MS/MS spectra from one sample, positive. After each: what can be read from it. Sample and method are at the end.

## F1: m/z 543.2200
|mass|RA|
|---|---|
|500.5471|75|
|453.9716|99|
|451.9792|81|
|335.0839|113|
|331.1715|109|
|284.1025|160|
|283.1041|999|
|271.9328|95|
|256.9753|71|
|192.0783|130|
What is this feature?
Composition C28H32N4NaO6+; not identified further. This scan alone may not settle the call. (p = 0.96). Observed at 2.0 min.

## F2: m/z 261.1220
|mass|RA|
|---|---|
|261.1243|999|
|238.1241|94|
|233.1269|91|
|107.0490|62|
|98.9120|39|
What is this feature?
C14H17N2O3+; most likely C14H16N2O3 as [M+H]+. No structure assigned. This scan alone may not settle the call. (p = 0.73). Observed at 2.1 min.
Peaks: 261.1243 = precursor; 233.1269 = C13H17N2O2+ (loss of CO); 107.0490 = C7H7O+
Ranked candidates for C14H16N2O3 [M+H]+: cyclo(tyrosyl-prolyl), O=C1NC(Cc2ccc(O)cc2)C(=O)N2CCCC12 (0.32); none of these (0.68)

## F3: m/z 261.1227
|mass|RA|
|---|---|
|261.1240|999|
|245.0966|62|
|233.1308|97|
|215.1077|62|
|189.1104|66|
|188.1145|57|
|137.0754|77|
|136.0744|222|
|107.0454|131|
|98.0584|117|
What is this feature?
Tentatively cyclo(tyrosyl-prolyl), O=C1NC(Cc2ccc(O)cc2)C(=O)N2CCCC12 or a related isomer (C14H16N2O3, [M+H]+). Observed at 1.8 min.

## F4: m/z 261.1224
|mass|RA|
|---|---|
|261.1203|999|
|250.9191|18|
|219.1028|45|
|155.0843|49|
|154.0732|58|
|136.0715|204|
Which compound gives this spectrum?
Composition C14H17N2O3+; not identified further. Observed at 1.8 min.

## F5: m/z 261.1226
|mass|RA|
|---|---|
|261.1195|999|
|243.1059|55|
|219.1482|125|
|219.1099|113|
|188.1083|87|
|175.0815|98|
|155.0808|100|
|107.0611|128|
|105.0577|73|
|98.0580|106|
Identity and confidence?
Composition C14H17N2O3+; not identified further. This scan alone may not settle the call. (p = 0.93). Observed at 1.8 min.
Peaks: 261.1195 = precursor; 219.1099 = C12H15N2O2+ (loss of C2H2O); 188.1083 = C12H14NO+ (loss of C2H3NO2); 155.0808 = C7H11N2O2+; 107.0611 = C6H7N2+; 98.0580 = C5H8NO+
Ranked candidates for C14H16N2O3 [M+H]+: cyclo(tyrosyl-prolyl), O=C1NC(Cc2ccc(O)cc2)C(=O)N2CCCC12 (0.30); none of these (0.70)

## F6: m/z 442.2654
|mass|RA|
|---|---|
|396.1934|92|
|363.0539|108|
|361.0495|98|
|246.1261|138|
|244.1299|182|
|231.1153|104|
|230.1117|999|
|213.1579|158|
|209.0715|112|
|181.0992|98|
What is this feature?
C20H36N5O6+; most likely C20H35N5O6 as [M+H]+. No structure assigned. This scan alone may not settle the call. (p = 0.75). Observed at 1.7 min.
Peaks: 244.1299 = C10H18N3O4+; 230.1117 = C9H16N3O4+; 213.1579 = C11H21N2O2+; 209.0715 = C13H9N2O+; 181.0992 = C14H13+
Ranked candidates for C20H35N5O6 [M+H]+: CCC(C)C(N)C(=O)NC(C(=O)N1CCCC1C(=O)NC(CC(N)=O)C(=O)O)C(C)C (in silico) (0.08); CC(C)CC(N)C(=O)NC(C(=O)N1CCCC1C(=O)NC(CC(N)=O)C(=O)O)C(C)C (in silico) (0.04); none of these (0.88)

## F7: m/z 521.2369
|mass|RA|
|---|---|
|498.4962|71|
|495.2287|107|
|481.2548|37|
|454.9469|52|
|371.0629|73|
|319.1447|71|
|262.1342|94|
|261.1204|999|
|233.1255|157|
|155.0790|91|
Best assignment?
Composition C28H33N4O6+; not identified further. This scan alone may not settle the call. (p = 0.98). Observed at 2.0 min.
Peaks: 262.1342 = C17H16N3+

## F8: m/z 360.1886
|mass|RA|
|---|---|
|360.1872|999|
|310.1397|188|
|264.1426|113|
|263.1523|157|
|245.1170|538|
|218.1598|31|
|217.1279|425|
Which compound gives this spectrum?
C19H26N3O4+; most likely C19H25N3O4 as [M+H]+. No structure assigned. This scan alone may not settle the call. (p = 0.73). Observed at 2.1 min.
Peaks: 360.1872 = precursor; 263.1523 = C18H19N2+ (loss of CH7NO4); 245.1170 = C15H17O3+
Ranked candidates for C19H25N3O4 [M+H]+: Pro-Phe-Pro, O=C(NC(Cc1ccccc1)C(=O)N1CCCC1C(=O)O)C1CCCN1 (0.21); Phe-Pro-Pro, NC(Cc1ccccc1)C(=O)N1CCCC1C(=O)N1CCCC1C(=O)O (0.13); Pro-Pro-Phe, O=C(O)C(Cc1ccccc1)NC(=O)C1CCCN1C(=O)C1CCCN1 (0.03); CC(O)C1C(=O)N2CCCC2C(=O)NC(Cc2ccccc2)C(=O)N1C (in silico) (0.03); none of these (0.60)

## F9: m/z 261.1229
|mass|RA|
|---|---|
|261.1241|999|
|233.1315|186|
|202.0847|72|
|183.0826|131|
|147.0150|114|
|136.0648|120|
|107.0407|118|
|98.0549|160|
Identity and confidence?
Best ion formula, uncertain: C14H17N2O3+. This scan alone may not settle the call. Observed at 1.7 min.

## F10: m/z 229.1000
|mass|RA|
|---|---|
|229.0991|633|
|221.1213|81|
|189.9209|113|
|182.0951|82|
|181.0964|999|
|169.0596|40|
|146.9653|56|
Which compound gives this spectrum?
C10H17N2O2S+; most likely C10H16N2O2S as [M+H]+. No structure assigned. This scan alone may not settle the call. (p = 0.91). Observed at 2.1 min.
Peaks: 229.0991 = precursor; 181.0964 = C9H13N2O2+ (loss of CH4S)
Ranked candidates for C10H16N2O2S [M+H]+: cyclo(methionylpropyl), CSCCC1NC(=O)C2CCCN2C1=O (0.31); CSCCc1ncc(C(C)C)n(O)c1=O (0.03); none of these (0.66)

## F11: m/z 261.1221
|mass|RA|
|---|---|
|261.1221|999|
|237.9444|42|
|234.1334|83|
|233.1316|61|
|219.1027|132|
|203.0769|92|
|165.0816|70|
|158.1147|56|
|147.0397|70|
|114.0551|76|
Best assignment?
Composition C14H17N2O3+; not identified further. This scan alone may not settle the call. Observed at 1.7 min.

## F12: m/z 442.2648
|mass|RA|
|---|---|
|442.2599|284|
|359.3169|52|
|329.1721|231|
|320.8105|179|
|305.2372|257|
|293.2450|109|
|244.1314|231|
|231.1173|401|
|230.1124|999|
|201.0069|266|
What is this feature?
C20H36N5O6+; most likely C20H35N5O6 as [M+H]+. No structure assigned. This scan alone may not settle the call. (p = 0.80). Observed at 1.7 min.
Peaks: 442.2599 = precursor; 230.1124 = C9H16N3O4+

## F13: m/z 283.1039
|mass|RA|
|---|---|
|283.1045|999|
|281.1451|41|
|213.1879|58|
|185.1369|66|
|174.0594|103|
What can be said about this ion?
Composition C14H16N2NaO3+; not identified further. Another ion of the same compound would help confirm this. Observed at 2.0 min.

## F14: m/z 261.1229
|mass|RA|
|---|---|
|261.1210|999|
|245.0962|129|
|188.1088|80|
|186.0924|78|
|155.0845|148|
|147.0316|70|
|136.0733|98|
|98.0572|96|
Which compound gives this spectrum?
Tentatively cyclo(tyrosyl-prolyl), O=C1NC(Cc2ccc(O)cc2)C(=O)N2CCCC12 or a related isomer (C14H16N2O3, [M+H]+). Observed at 1.8 min.

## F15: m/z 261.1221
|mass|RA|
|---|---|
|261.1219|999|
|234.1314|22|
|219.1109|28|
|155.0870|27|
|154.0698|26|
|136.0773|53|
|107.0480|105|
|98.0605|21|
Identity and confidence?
Tentatively cyclo(tyrosyl-prolyl), O=C1NC(Cc2ccc(O)cc2)C(=O)N2CCCC12 or a related isomer (C14H16N2O3, [M+H]+). Class: Carboxylic acids and derivatives. This scan alone may not settle the call. (p = 0.55). Observed at 1.9 min.
Peaks: 261.1219 = precursor; 219.1109 = C12H15N2O2+ (loss of C2H2O); 107.0480 = C7H7O+; 98.0605 = C5H8NO+
Ranked candidates for C14H16N2O3 [M+H]+: cyclo(tyrosyl-prolyl), O=C1NC(Cc2ccc(O)cc2)C(=O)N2CCCC12 (0.31); none of these (0.69)

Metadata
Organism: Staphylococcus aureus
Instrument: maXis
Preparation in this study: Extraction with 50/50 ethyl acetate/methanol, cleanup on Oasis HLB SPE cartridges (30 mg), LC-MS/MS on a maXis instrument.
Run details: extract: ethyl acetate/methanol 50/50, SPE Oasis HLB; material: bacterial isolate extract; clinical group: atopic dermatitis
Project: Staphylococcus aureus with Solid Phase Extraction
Keywords: metabolomics, LC-MS
